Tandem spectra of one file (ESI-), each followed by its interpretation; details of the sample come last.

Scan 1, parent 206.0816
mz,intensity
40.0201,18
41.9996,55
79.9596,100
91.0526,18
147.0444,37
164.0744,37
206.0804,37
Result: Tentative composition C11H12NO3-. Some main peaks are unassigned, so the spectrum may be mixed. Eluted at 2.9 min.

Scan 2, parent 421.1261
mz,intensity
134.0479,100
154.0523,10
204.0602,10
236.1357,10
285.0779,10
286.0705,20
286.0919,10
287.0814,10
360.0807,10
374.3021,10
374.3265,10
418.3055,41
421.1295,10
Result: Tentative composition C21H22FO8-. This ion alone may not settle the call. Some main peaks are unassigned, so the spectrum may be mixed. Eluted at 2.9 min.

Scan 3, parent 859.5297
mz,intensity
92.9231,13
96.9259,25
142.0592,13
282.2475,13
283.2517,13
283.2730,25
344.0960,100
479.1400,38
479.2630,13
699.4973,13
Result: Tentative composition C45H80O13P-. This scan alone may not settle the call. Eluted at 2.9 min.

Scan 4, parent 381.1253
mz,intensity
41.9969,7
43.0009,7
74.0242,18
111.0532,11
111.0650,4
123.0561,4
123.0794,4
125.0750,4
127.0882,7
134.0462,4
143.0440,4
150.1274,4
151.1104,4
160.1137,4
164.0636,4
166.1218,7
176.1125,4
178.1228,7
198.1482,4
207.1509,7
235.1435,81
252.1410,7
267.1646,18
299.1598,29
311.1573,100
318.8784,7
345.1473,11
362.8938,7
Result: Precursor loses HCl to 345.1473. By mass alone: 74.0242 C2H4NO2-. No confident formula. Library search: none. Eluted at 2.9 min.

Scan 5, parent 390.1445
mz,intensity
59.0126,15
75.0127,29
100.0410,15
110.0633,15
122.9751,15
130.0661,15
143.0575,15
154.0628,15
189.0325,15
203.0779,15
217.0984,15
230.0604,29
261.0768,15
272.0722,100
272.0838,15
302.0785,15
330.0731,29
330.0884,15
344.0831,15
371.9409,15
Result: By mass alone: 100.0410 C4H6NO2-, 59.0126 C2H3O2-. No confident formula. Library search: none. The spectrum may be mixed. Eluted at 2.9 min.

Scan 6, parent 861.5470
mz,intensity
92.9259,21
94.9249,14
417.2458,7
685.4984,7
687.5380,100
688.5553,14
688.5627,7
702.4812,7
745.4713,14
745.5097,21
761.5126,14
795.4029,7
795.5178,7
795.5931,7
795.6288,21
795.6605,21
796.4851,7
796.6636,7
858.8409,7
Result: A weak lead: PI 36:2, C45H83O13P, [M-H]-. This scan alone may not settle the call. Eluted at 2.9 min.
Peak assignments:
  795.5178 = C44H76O10P-

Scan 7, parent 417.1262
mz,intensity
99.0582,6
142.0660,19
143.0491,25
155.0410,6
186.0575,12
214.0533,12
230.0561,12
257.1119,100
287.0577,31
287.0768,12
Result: Ranked ion formulas (unconfirmed): C15H21N4O10-, score 0.38. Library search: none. Eluted at 2.9 min.

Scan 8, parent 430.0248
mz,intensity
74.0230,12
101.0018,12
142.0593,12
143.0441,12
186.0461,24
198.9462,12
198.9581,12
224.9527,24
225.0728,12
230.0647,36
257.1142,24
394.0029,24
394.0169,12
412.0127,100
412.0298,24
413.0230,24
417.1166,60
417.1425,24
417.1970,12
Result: Precursor loses H2O to 412.0127. No confident formula. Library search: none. The spectrum may be mixed. Eluted at 2.9 min.

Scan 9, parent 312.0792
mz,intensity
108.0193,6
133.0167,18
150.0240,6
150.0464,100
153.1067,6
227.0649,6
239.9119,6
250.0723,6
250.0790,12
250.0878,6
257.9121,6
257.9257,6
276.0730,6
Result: No confident formula. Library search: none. Eluted at 3.0 min.

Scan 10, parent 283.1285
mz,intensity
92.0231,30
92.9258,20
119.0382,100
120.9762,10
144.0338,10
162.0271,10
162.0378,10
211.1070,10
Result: Ranked ion formulas (unconfirmed): C13H19N2O5-, score 0.15. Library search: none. Eluted at 3.0 min.

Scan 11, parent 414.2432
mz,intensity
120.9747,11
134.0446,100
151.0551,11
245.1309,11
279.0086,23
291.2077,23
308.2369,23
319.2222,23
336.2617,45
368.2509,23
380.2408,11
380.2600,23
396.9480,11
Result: Ranked ion formulas (unconfirmed): C20H36N3O4S-, score 0.21. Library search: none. The spectrum may be mixed. Eluted at 3.0 min.

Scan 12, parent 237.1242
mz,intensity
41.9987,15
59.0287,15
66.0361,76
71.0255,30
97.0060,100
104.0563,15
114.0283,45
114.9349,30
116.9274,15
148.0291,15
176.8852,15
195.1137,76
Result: Precursor loses C2H2O to 195.1137. By mass alone: 71.0255 C2H3N2O-, 66.0361 C4H4N-. No confident formula. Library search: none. Eluted at 3.0 min.

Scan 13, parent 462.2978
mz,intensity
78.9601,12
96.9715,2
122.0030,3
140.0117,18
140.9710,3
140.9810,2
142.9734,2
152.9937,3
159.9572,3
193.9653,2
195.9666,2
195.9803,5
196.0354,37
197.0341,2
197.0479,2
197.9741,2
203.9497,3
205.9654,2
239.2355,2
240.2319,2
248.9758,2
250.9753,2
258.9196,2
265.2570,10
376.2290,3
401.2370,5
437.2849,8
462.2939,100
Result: Tentative composition C23H45NO6P-. Eluted at 3.1 min.

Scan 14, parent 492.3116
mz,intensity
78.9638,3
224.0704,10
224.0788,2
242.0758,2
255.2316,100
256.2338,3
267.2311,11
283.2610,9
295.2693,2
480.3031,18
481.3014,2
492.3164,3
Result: A weak lead: LPE 19:1, C24H48NO7P, [M-H]-. This scan alone may not settle the call. Eluted at 3.1 min.
Peak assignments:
  255.2316 = C16H31O2-
  267.2311 = C17H31O2-

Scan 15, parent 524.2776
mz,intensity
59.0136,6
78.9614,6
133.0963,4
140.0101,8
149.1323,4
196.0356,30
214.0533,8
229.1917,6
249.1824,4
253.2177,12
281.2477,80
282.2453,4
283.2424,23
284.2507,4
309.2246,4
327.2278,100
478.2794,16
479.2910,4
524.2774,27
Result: A weak lead: LPE 22:6, C27H44NO7P, [M-H]-. Eluted at 3.2 min.
Peak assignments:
  59.0136 = C2H3O2-
  140.0101 = C2H7NO4P-
  253.2177 = C16H29O2-
  281.2477 = C18H33O2-
  283.2424 = C21H31-
  524.2774 = precursor

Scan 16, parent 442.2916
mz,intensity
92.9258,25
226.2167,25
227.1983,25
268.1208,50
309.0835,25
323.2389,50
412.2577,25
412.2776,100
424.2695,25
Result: Precursor loses CH2O to 412.2776. Ranked ion formulas (unconfirmed): C22H40N3O6-, score 0.17. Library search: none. Eluted at 3.2 min.

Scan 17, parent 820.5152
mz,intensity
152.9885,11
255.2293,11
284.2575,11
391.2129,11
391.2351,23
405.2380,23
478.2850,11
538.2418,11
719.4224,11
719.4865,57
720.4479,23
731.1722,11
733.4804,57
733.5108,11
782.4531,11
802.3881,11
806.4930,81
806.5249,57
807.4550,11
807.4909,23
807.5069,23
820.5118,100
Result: Tentative composition C45H75NO10P-. Eluted at 3.2 min.

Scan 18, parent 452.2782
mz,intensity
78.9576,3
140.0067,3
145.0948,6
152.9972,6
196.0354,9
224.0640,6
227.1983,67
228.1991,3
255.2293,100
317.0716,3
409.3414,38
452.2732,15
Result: Ion formula C21H43NO7P-; adduct and structure open. This scan alone may not settle the call. Eluted at 3.2 min.

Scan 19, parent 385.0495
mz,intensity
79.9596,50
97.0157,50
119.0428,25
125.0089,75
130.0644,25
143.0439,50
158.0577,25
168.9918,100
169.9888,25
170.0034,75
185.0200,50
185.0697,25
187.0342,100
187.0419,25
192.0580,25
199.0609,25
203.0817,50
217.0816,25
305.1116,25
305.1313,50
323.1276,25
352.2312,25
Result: Tentative composition C18H13N2O6S-. Eluted at 3.2 min.

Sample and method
Organism or sample type: Homo sapiens
Mass spectrometer: ABI Sciex 6600 TripleTOF
Study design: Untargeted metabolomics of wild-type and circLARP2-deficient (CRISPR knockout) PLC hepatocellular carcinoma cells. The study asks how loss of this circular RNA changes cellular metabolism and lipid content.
Genotype: wild type
Material: Cultured cells
Strain: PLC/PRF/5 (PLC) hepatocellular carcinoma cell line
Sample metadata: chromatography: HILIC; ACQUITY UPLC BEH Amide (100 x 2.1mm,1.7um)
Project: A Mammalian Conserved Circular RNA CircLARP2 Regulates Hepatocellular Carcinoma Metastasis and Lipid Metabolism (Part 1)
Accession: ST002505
